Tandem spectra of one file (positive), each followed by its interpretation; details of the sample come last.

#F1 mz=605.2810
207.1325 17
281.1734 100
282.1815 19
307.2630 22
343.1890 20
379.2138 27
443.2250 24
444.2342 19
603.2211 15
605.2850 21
Precursor loses C6H10O5 to 443.2250, C12H20O10 to 281.1734. Formula: undetermined. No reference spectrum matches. RT 203 s.

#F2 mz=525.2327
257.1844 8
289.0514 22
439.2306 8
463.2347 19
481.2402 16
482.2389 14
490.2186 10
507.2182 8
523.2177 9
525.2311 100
Precursor loses H2O to 507.2182, CO2 to 481.2402, C3H2O3 to 439.2306. Best ion formula, uncertain: C24H38NaO11+. A better scan would help confirm this. RT 185 s.

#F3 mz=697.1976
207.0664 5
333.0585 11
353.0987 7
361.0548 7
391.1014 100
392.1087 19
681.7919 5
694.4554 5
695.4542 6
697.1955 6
Best ion formula, uncertain: C31H37O18+. Estimated probability 0.81. RT 228 s.
Chance of each structure for C31H36O18 [M+H]+: COc1cc(-c2oc3c(OC)c(O)c(OC)c(OC)c3c(=O)c2OC2OC(COC(=O)CC(C)(O)CC(=O)O)C(O)C(O)C2O)ccc1O, p=19%; other, p=81%

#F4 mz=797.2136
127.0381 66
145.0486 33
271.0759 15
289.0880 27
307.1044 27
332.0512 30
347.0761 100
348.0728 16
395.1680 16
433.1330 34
Best ion formula, uncertain: C35H41O21+. Estimated probability 0.61. RT 202 s.

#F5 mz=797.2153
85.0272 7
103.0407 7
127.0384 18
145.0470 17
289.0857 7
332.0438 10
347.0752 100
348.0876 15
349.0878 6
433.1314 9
Assigned ions: 433.1314 C18H25O12+, 347.0752 C17H15O8+, 127.0384 C6H7O3+. Best ion formula, uncertain: C35H41O21+. Estimated probability 0.60. RT 201 s.

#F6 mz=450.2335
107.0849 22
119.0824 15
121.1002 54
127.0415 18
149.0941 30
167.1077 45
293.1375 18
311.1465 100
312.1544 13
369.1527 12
Peaks explained: 369.1527 C18H25O8+, 167.1077 C10H15O2+, 149.0941 C10H13O+, 121.1002 C9H13+, 107.0849 C8H11+. Ion C20H36NO10+, likely [M+NH4]+ of C20H32O10; structure open. Estimated probability 0.94. RT 187 s.
Chance of each structure for C20H32O10 [M+NH4]+: C=CC(C)(O)CCC=C(C)C(=O)OCC1OC(OC(C)(C)C(=O)O)C(O)C(O)C1O, p=20%; other, p=80%

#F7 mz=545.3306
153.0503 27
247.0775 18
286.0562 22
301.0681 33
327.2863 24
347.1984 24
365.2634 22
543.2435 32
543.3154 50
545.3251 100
Precursor loses C6H12O6 to 365.2634. Formula: undetermined. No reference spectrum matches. RT 196 s.

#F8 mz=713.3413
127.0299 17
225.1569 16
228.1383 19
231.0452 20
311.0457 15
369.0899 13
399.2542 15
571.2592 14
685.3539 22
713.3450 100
Ion C37H45N8O7+, likely [M+H]+ of C37H44N8O7; structure open. Class: Carboxylic acids and derivatives. A better scan would help confirm this. Estimated probability 0.93. RT 240 s.
Chance of each structure for C37H44N8O7 [M+H]+: CC1NC(=O)CNC(=O)CNC(=O)C(Cc2ccccc2)NC(=O)C(Cc2c[nH]c3ccccc23)NC(=O)C2CCCN2C(=O)C2CCCN2C1=O (in silico), p=19%; other, p=81%

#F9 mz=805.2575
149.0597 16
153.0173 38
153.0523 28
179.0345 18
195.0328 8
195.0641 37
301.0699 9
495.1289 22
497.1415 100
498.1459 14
Best ion formula, uncertain: C38H45O19+. Estimated probability 0.51. RT 210 s.

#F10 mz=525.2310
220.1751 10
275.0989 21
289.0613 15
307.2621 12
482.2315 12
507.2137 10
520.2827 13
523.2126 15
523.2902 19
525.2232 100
Best ion formula, uncertain: C24H38NaO11+. A better scan would help confirm this. Estimated probability 0.82. RT 191 s.

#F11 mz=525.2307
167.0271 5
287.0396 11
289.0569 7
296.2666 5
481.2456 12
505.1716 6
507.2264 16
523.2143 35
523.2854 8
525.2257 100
Best ion formula, uncertain: C24H38NaO11+. A better scan would help confirm this. RT 190 s.

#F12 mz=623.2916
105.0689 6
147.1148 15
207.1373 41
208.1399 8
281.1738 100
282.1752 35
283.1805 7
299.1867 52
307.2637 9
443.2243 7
Precursor loses C12H20O10 to 299.1867. Formula: undetermined. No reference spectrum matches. RT 214 s.

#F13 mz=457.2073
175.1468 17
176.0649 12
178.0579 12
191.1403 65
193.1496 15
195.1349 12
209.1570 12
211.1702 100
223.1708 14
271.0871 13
Best ion formula, uncertain: C22H33O10+. A better scan would help confirm this. Some main peaks are unassigned, so the spectrum may be mixed. RT 200 s.

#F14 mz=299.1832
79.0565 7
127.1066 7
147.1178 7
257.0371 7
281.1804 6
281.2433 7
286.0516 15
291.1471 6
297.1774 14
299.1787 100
Formula: undetermined. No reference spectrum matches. RT 238 s.

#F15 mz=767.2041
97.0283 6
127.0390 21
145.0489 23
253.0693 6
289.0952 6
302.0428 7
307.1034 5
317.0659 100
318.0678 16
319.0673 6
Ion C34H39O20+, likely [M+H]+ of C34H38O20; structure open. Estimated probability 0.84. RT 206 s.
Chance of each structure for C34H38O20 [M+H]+: COc1cc(-c2oc3cc(O)cc(O)c3c(=O)c2OC2OC(COC(=O)CC(C)(O)CC(=O)O)C(O)C(O)C2OC2OC(C)C(=O)C(O)C2O)ccc1O (in silico), p=11%; other, p=89%

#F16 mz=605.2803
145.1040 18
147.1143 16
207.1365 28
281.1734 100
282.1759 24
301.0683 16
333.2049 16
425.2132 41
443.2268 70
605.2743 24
Precursor loses C6H10O5 to 443.2268, C6H12O6 to 425.2132, C12H20O10 to 281.1734. Formula: undetermined. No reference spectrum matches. RT 205 s.

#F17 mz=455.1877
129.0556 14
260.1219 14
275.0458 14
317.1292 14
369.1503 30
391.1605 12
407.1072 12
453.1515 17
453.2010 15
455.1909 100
Best ion formula, uncertain: C20H32NaO10+. A better scan would help confirm this. RT 189 s.

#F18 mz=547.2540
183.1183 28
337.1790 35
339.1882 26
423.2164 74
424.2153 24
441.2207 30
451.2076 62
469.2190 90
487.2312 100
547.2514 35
Precursor loses C2H4O2 to 487.2312. Best ion formula, uncertain: C29H39O10+. Estimated probability 0.58. RT 221 s.
Chance of each structure for C29H38O10 [M+H]+: C=C1C2CCC3(C)C(C4=CC(O)OC4=O)OC(=O)CC13OC1CC(OC(C)=O)C(C)(C)C(CC(=O)OC)C12C, p=6%; C=C1C2CCC3(C)C(C4=CC(=O)OC4O)OC(=O)CC13OC1CC(OC(C)=O)C(C)(C)C(CC(=O)OC)C12C, p=4%; other, p=90%

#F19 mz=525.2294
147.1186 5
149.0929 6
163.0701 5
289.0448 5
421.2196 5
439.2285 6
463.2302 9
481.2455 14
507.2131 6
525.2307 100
Precursor loses C3H2O3 to 439.2285. Best ion formula, uncertain: C24H38NaO11+. RT 186 s.

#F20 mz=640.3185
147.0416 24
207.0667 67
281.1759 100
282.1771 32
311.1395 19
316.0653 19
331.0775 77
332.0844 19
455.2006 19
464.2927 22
Formula: undetermined. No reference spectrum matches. RT 206 s.

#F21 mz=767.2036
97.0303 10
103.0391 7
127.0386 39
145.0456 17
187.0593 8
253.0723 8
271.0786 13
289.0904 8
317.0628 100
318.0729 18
Fragments: 317.0628 C16H13O7+, 271.0786 C12H15O7+, 187.0593 C8H11O5+, 127.0386 C6H7O3+. Ion C34H39O20+, likely [M+H]+ of C34H38O20; structure open. Estimated probability 0.84. RT 199 s.
Chance of each structure for C34H38O20 [M+H]+: COc1cc(-c2oc3cc(O)cc(O)c3c(=O)c2OC2OC(COC(=O)CC(C)(O)CC(=O)O)C(O)C(O)C2OC2OC(C)C(=O)C(O)C2O)ccc1O (in silico), p=11%; other, p=89%

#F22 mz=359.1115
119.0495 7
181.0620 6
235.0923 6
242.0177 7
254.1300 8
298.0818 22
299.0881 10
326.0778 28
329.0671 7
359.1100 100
Ion C19H19O7+, likely [M+H]+ of C19H18O7; structure open. Estimated probability 0.81. RT 245 s.

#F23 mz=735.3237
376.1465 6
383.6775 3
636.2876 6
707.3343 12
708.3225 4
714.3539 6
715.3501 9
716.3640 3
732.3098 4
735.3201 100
Best ion formula, uncertain: C37H44N8NaO7+. A better scan would help confirm this. Estimated probability 0.81. RT 237 s.

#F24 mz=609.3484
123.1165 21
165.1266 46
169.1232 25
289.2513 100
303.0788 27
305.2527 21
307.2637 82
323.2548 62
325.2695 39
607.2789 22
Fragments with one fitting formula: 169.1232 C10H17O2+, 123.1165 C9H15+. Formula: undetermined. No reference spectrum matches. RT 215 s.

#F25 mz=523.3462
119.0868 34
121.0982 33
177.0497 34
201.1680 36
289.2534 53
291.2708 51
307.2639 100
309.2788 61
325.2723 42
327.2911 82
Formula: undetermined. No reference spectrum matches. RT 196 s.

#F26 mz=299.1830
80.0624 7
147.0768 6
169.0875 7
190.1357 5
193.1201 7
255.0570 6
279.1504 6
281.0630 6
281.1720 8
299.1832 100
Precursor loses H2O to 281.1720. Best ion formula, uncertain: C16H27O5+. A better scan would help confirm this. RT 237 s.

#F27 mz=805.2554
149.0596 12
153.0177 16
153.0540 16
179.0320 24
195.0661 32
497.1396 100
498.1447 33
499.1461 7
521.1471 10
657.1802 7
Best ion formula, uncertain: C38H45O19+. Estimated probability 0.51. RT 211 s.

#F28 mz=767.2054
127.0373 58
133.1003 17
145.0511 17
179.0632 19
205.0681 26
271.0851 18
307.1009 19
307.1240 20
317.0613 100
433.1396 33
Ion C34H39O20+, likely [M+H]+ of C34H38O20; structure open. A better scan would help confirm this. Estimated probability 0.81. RT 200 s.
Chance of each structure for C34H38O20 [M+H]+: COc1cc(-c2oc3cc(O)cc(O)c3c(=O)c2OC2OC(COC(=O)CC(C)(O)CC(=O)O)C(O)C(O)C2OC2OC(C)C(=O)C(O)C2O)ccc1O (in silico), p=10%; other, p=90%

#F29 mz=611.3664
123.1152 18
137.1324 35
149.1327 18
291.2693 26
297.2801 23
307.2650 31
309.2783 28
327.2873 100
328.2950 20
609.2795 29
Fragments with one fitting formula: 149.1327 C11H17+, 137.1324 C10H17+. Formula: undetermined. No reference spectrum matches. RT 206 s.

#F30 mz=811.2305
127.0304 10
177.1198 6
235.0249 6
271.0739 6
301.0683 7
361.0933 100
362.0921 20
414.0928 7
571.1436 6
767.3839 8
Best ion formula, uncertain: C36H43O21+. A better scan would help confirm this. Estimated probability 0.79. RT 238 s.

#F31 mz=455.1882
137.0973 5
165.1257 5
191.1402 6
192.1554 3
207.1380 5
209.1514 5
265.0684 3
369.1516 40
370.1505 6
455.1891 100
Ion C20H32NaO10+, likely [M+Na]+ of C20H32O10; structure open. A better scan would help confirm this. Estimated probability 0.76. RT 188 s.

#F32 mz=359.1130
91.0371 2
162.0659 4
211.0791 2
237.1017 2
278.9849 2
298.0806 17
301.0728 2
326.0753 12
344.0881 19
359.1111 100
Ion C19H19O7+, likely [M+H]+ of C19H18O7; structure open. Estimated probability 0.87. RT 240 s.
Chance of each structure for C19H18O7 [M+H]+: 3'-Hydroxy-4',5',7,8-tetramethoxyflavone, COc1cc(-c2cc(=O)c3ccc(OC)c(OC)c3o2)cc(O)c1OC, p=10%; COc1ccc(-c2coc3c(OC)c(O)c(OC)cc3c2=O)cc1OC, p=5%; 8-hydroxy-7,3',4',5'-tetramethoxyflavone, COc1cc(-c2cc(=O)c3ccc(OC)c(O)c3o2)cc(OC)c1OC, p=3%; other, p=82%

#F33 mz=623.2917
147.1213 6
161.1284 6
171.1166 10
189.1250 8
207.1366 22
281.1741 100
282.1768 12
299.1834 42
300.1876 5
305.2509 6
Precursor loses C12H20O10 to 299.1834. Fragments with one fitting formula: 171.1166 C13H15+. Formula: undetermined. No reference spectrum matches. RT 215 s.

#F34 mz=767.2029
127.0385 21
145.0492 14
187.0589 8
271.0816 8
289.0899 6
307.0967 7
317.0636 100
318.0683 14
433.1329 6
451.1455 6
Assigned ions: 317.0636 C16H13O7+, 271.0816 C12H15O7+, 145.0492 C6H9O4+, 127.0385 C6H7O3+. Ion C34H39O20+, likely [M+H]+ of C34H38O20; structure open. Estimated probability 0.85. RT 198 s.
Chance of each structure for C34H38O20 [M+H]+: COc1cc(-c2oc3cc(O)cc(O)c3c(=O)c2OC2OC(COC(=O)CC(C)(O)CC(=O)O)C(O)C(O)C2OC2OC(C)C(=O)C(O)C2O)ccc1O (in silico), p=11%; other, p=89%

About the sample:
Organism or sample type: Citrus sinensis
Instrument: maXis 4G
Extract: ethanol (100%)
Material: leaf
Project: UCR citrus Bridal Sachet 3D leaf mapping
Tags: citrus, orange, HLB, greening, leaf
